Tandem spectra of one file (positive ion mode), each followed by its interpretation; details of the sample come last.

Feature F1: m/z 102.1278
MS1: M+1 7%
[58.065, 100](C3H8N+ loss of C3H8) [86.060, 31] [75.100, 11] [61.040, 8] [85.029, 7] [74.097, 6](C4H12N+ loss of C2H4) [62.060, 6] [57.034, 5] [60.044, 4] [44.050, 3]
[102.128, 3](C6H16N+ precursor) [87.044, 2] [43.018, 2]
Result: Ion C6H16N+, likely [M+H]+ of C6H15N; structure open. Likely class: Organonitrogen compounds. Elutes at 15.1 min. CE 35.
Chance of each structure for C6H15N [M+H]+: Triethylamine, CCN(CC)CC: 39% | other: 61%

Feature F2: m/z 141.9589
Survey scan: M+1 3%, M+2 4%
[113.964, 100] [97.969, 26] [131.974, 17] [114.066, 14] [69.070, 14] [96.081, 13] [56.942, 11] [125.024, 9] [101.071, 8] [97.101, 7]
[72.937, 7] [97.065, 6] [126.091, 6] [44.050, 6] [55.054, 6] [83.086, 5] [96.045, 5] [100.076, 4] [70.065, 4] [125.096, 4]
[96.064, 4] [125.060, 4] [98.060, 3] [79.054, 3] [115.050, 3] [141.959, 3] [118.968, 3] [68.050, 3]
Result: Neutral losses: CO to 113.964, CO2 to 97.969. No formula scored well. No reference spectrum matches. Elutes at 15.1 min. CE 35.

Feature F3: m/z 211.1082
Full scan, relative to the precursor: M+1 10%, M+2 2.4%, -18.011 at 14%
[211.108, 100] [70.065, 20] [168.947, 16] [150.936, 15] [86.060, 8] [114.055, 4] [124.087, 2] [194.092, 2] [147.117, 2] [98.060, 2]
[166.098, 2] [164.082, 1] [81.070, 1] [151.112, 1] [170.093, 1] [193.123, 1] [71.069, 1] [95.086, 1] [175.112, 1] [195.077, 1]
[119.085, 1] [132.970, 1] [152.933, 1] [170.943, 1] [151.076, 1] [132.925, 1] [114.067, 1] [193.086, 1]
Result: Ion C10H15N2O3+, likely [M+H]+ of C10H14N2O3; structure open. Elutes at 15.1 min. CE 35.

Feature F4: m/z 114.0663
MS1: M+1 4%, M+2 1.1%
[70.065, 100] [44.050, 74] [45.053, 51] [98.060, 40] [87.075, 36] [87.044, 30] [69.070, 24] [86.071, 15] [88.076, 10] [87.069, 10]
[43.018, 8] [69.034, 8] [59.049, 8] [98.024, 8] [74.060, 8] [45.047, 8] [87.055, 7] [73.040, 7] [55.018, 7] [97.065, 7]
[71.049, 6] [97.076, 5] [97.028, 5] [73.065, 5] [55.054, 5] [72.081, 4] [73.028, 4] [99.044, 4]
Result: Ion C4H8N3O+, likely [M+H]+ of C4H7N3O; structure open. Elutes at 15.1 min. CE 35.

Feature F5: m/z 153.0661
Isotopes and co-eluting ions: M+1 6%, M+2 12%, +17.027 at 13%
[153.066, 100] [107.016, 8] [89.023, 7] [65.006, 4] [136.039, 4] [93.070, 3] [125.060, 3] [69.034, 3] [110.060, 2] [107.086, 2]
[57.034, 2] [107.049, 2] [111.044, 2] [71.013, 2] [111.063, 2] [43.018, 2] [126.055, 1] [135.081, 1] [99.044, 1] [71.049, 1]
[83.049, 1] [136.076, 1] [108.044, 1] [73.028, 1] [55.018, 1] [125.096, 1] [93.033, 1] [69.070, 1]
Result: Composition C7H9N2O2+; not identified further. Elutes at 15.1 min. CE 35.

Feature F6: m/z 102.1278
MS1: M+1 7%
[58.065, 100](C3H8N+ loss of C3H8) [86.060, 28] [75.100, 9] [85.029, 7] [62.060, 6] [74.097, 6](C4H12N+ loss of C2H4) [57.034, 5] [61.040, 4] [60.044, 3] [44.050, 3]
[43.018, 2] [102.128, 2](C6H16N+ precursor)
Result: Ion C6H16N+, likely [M+H]+ of C6H15N; structure open. Likely class: Organonitrogen compounds. Elutes at 15.1 min. CE 35.
Chance of each structure for C6H15N [M+H]+: Triethylamine, CCN(CC)CC: 39% | other: 61%

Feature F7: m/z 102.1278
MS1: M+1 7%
[58.065, 100](C3H8N+ loss of C3H8) [86.060, 29] [75.100, 11] [62.060, 6] [85.029, 6] [61.040, 6] [74.096, 4](C4H12N+ loss of C2H4) [44.050, 4] [57.034, 3] [43.018, 3]
[60.044, 3] [87.044, 2]
Result: Ion C6H16N+, likely [M+H]+ of C6H15N; structure open. Elutes at 15.1 min. CE 35.
Chance of each structure for C6H15N [M+H]+: Triethylamine, CCN(CC)CC: 39% | other: 61%

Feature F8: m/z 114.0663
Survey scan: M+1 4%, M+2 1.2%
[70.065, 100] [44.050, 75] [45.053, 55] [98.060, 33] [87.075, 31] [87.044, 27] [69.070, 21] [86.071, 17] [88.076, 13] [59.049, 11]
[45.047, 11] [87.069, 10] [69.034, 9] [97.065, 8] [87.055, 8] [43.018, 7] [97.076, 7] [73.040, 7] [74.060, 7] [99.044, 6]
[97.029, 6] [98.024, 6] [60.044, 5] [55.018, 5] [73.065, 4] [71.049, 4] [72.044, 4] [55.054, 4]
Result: Ion C4H8N3O+, likely [M+H]+ of C4H7N3O; structure open. Elutes at 15.1 min. CE 35.

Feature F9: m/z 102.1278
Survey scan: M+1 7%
[58.065, 100](C3H8N+ loss of C3H8) [86.060, 32] [75.100, 12] [85.029, 7] [62.060, 6] [74.097, 6](C4H12N+ loss of C2H4) [61.040, 5] [57.034, 4] [60.044, 4] [59.069, 3]
[44.050, 3] [87.044, 2] [43.018, 2] [84.960, 2]
Result: Ion C6H16N+, likely [M+H]+ of C6H15N; structure open. Likely class: Organonitrogen compounds. Elutes at 15.1 min. CE 35.
Chance of each structure for C6H15N [M+H]+: Triethylamine, CCN(CC)CC: 39% | other: 61%

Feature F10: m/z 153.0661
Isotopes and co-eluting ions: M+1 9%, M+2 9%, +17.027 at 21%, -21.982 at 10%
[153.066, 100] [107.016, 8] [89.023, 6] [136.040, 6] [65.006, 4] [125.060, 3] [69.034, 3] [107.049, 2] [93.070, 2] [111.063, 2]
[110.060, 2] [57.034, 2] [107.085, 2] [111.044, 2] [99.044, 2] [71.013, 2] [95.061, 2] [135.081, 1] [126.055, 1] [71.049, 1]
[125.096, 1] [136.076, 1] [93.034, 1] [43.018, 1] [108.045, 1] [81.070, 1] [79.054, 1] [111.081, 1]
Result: Composition C7H9N2O2+; not identified further. Elutes at 15.2 min. CE 35.

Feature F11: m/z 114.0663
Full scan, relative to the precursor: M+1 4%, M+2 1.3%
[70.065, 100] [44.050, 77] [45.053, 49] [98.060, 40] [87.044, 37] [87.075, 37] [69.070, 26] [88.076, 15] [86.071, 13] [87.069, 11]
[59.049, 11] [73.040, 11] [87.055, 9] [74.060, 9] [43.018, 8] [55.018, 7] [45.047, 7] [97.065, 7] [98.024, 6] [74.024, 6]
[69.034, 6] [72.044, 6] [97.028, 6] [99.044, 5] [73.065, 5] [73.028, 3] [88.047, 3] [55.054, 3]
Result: Ion C4H8N3O+, likely [M+H]+ of C4H7N3O; structure open. Elutes at 15.1 min. CE 35.

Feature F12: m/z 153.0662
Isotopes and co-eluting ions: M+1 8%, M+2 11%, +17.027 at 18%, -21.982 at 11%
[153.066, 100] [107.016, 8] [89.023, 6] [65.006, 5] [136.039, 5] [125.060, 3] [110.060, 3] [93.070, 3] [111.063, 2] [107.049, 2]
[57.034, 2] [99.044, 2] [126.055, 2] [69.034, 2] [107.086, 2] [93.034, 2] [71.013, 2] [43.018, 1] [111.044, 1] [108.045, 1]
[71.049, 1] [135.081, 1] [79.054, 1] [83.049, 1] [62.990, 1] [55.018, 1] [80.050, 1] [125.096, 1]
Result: Composition C7H9N2O2+; not identified further. Elutes at 15.1 min. CE 35.

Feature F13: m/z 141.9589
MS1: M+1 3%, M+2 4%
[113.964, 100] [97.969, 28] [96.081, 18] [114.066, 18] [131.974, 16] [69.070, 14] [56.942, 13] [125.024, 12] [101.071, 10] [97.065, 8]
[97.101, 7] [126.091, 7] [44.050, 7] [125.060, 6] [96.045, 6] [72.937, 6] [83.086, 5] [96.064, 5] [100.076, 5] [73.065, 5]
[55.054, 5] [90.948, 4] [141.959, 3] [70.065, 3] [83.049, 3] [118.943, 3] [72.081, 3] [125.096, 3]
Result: Neutral losses: CO to 113.964, CO2 to 97.969. No formula scored well. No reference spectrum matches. Elutes at 15.1 min. CE 35.

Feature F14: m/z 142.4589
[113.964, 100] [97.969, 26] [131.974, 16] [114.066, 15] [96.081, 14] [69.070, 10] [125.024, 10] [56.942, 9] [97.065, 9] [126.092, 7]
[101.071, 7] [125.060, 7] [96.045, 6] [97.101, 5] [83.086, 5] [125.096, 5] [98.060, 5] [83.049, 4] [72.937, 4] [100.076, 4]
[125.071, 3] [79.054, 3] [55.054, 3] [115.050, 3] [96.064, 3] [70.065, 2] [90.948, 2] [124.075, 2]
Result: No formula scored well. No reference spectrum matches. Elutes at 15.1 min. CE 35.

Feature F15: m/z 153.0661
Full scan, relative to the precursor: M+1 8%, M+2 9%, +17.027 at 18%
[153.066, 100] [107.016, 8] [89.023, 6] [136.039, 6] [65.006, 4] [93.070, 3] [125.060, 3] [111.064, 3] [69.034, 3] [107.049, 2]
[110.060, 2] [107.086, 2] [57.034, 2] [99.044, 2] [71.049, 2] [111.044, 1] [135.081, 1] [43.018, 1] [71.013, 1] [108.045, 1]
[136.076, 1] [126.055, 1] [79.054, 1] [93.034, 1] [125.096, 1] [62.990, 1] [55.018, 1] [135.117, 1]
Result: Composition C7H9N2O2+; not identified further. Elutes at 15.1 min. CE 35.

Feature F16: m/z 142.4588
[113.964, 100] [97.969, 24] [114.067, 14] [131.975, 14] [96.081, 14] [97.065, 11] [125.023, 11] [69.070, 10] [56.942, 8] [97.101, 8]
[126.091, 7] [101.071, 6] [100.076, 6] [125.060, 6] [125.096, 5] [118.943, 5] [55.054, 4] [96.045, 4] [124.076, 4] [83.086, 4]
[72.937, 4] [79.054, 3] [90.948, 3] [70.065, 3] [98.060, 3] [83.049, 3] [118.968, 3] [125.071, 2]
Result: No formula scored well. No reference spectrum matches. Elutes at 15.1 min. CE 35.

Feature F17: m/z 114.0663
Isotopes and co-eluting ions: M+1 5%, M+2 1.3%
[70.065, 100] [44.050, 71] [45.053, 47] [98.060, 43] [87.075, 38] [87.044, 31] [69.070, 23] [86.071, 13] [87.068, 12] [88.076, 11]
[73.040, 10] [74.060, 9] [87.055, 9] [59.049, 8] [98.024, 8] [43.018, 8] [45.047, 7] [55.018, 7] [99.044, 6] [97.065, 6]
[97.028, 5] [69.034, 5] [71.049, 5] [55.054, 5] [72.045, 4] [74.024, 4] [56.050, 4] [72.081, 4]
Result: Ion C4H8N3O+, likely [M+H]+ of C4H7N3O; structure open. Elutes at 15.2 min. CE 35.

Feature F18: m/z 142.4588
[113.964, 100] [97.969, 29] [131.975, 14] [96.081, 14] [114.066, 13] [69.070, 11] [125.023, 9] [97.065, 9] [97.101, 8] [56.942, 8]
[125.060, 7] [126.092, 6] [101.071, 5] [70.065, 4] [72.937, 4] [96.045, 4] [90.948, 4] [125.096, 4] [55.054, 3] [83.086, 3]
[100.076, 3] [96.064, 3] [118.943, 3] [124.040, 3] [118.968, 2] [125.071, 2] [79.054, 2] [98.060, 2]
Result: No formula scored well. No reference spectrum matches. Elutes at 15.1 min. CE 35.

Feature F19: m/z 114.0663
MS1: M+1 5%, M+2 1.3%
[114.066, 100](C4H8N3O+ precursor) [44.050, 13](C2H6N+ loss of C2H2N2O) [86.071, 6](C3H8N3+ loss of CO) [70.065, 1]
Result: Ion C4H8N3O+, likely [M+H]+ of C4H7N3O; structure open. Elutes at 15.1 min. CE 35.
Chance of each structure for C4H7N3O [M+H]+: Creatinine, CN1CC(=O)NC1=N: 30% | other: 70%

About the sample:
Instrument: Thermo Orbitrap Exploris 480
Preparation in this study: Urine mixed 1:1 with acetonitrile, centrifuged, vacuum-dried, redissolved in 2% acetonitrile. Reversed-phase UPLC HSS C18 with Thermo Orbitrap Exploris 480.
Sample: run type: pooled QC; sample source: Solvent Mixture; chromatography: Reversed phase; ACQUITY UPLC HSS C18 (100 x 2.1mm,1.8um); material: Urine
Dataset: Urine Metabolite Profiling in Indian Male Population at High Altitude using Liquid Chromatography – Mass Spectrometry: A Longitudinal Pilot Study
